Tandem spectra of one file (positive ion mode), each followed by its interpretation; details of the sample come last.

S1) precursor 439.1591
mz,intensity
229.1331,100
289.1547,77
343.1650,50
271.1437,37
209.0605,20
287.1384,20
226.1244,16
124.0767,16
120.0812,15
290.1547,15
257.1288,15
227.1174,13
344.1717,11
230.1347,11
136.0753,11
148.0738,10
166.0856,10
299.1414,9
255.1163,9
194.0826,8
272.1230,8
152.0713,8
By mass alone: 152.0713 C8H10NO2+, 120.0812 C8H10N+. No formula scored well. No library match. Observed at 239 s.

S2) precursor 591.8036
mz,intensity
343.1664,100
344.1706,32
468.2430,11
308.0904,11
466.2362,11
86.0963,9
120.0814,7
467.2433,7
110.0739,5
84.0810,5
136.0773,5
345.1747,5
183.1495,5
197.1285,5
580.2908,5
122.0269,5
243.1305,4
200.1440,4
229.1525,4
By mass alone: 120.0814 C8H10N+, 86.0963 C5H12N+, 84.0810 C5H10N+. No formula scored well. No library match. Observed at 276 s.

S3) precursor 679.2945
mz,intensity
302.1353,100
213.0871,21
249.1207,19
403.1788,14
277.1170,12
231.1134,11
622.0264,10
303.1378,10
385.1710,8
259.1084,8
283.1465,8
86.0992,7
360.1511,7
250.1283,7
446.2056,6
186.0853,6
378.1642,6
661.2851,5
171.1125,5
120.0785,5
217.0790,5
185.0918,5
Tentative formulas, best first: C33H44N4NaO10+ (score 0.09, explains 88%). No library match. Observed at 220 s.

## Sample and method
Source: Kyphosus vaigiensis
Instrument: maXis
Preparation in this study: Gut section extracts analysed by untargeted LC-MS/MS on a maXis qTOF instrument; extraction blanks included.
Sample: setting: farmed; material: gut (foregut or midgut); treatment: Gracilaria diet
Project: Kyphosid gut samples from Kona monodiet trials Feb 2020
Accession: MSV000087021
